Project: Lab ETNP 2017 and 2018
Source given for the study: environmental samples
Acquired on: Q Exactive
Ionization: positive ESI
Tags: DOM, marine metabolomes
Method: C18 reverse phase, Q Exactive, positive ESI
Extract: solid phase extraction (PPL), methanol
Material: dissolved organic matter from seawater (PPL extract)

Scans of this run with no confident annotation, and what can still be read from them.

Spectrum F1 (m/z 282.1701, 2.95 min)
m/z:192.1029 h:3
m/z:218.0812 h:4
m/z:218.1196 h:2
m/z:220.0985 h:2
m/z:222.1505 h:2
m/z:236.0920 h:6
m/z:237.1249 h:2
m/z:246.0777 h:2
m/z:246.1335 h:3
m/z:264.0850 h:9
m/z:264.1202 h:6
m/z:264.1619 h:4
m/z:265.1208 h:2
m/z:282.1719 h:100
C15H24NO4+; most likely C15H23NO4 as [M+H]+. No structure assigned.

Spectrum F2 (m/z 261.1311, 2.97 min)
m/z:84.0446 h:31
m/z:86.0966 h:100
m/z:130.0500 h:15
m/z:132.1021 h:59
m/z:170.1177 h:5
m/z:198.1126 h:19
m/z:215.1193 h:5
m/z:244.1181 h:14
Fragments with one fitting formula: 170.1177 C9H16NO2+, 132.1021 C6H14NO2+, 86.0966 C5H12N+, 84.0446 C4H6NO+.

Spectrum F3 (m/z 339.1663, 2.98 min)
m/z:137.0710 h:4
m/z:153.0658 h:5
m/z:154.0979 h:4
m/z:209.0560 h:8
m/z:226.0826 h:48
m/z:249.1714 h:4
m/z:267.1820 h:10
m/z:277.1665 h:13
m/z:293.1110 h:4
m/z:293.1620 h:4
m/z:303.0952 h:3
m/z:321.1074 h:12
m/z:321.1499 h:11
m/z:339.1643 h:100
Fragments with one fitting formula: 154.0979 C7H12N3O+, 153.0658 C7H9N2O2+, 137.0710 C7H9N2O+. Formula candidates: C15H23N4O5+ (65% of fragment height).

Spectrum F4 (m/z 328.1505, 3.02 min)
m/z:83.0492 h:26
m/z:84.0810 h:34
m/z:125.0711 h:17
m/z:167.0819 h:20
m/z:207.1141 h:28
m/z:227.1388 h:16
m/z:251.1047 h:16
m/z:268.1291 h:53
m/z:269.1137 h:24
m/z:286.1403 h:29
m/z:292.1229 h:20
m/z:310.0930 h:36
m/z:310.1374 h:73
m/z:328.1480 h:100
Losses from the precursor: C2H2O to 286.1403, C2H4O2 to 268.1291, C8H13NO5 to 125.0711. Fragments with one fitting formula: 167.0819 C8H11N2O2+, 125.0711 C6H9N2O+, 84.0810 C5H10N+, 83.0492 C5H7O+.

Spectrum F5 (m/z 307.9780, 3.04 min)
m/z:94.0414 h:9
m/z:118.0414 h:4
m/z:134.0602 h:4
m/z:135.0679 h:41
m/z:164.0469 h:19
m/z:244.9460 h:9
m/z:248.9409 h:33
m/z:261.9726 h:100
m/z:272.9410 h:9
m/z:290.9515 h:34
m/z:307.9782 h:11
Reads as metal adduct ion. Confidence 0.51.

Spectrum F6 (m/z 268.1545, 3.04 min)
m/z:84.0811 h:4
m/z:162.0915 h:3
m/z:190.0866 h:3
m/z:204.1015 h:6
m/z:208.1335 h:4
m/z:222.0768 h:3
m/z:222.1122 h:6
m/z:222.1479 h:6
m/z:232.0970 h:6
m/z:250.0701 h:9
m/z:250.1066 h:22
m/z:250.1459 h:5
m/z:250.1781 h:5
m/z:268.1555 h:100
Ion formula C14H22NO4+; adduct and structure open.

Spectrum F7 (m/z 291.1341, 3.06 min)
m/z:86.0966 h:2 id:C5H12N+
m/z:94.0415 h:2 id:C6H6O+•
m/z:215.0815 h:4 id:C12H11N2O2+
m/z:228.1020 h:4 id:C14H14NO2+
m/z:245.1298 h:5 id:C14H17N2O2+
m/z:246.1130 h:5 id:C14H16NO3+
m/z:248.9415 h:3
m/z:255.1490 h:2
m/z:259.1156 h:11
m/z:273.0875 h:4
m/z:273.1236 h:10 id:C15H17N2O3+
m/z:273.1592 h:3
m/z:274.1067 h:4
m/z:291.1349 h:100 id:precursor
C15H19N2O4+; most likely C15H18N2O4 as [M+H]+. No structure assigned. A better scan would help confirm this. Confidence 0.75.

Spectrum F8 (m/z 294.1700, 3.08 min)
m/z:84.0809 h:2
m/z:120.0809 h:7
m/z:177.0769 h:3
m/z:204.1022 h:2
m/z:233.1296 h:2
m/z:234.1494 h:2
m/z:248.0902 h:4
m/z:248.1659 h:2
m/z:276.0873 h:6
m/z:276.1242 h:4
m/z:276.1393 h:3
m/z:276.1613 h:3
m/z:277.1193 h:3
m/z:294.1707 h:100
Ion formula probably C16H24NO4+.
